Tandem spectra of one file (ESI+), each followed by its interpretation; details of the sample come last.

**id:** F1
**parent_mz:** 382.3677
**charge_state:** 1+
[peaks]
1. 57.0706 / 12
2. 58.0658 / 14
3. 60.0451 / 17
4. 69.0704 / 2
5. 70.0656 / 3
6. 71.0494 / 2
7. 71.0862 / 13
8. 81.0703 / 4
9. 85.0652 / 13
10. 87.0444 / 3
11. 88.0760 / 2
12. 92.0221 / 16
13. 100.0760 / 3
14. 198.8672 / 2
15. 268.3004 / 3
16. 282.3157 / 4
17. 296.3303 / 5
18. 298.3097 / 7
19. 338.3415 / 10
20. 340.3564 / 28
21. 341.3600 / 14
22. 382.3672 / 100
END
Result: Best ion formula, uncertain: C24H48NO2+. Confidence 0.84. Retention time: 627 s.

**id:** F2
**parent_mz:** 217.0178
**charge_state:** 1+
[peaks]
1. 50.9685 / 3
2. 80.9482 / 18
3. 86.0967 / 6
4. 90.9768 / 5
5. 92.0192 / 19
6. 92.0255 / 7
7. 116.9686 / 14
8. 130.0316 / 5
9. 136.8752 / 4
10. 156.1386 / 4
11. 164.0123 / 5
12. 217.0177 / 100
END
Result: Likely inorganic or metal-containing ion. This scan alone may not settle the call. Confidence 0.78. Retention time: 627 s.

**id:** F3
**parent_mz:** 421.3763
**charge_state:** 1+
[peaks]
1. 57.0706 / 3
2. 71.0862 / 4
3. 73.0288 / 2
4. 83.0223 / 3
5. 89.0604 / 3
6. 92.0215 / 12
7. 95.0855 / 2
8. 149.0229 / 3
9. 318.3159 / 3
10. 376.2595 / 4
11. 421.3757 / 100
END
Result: By mass alone: 95.0855 C7H11+, 89.0604 C4H9O2+, 73.0288 C3H5O2+, 71.0862 C5H11+, 57.0706 C4H9+. No formula scored well. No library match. Retention time: 627 s.

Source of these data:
Sample origin: Homo sapiens
Acquired on: Q-Exactive MS
Study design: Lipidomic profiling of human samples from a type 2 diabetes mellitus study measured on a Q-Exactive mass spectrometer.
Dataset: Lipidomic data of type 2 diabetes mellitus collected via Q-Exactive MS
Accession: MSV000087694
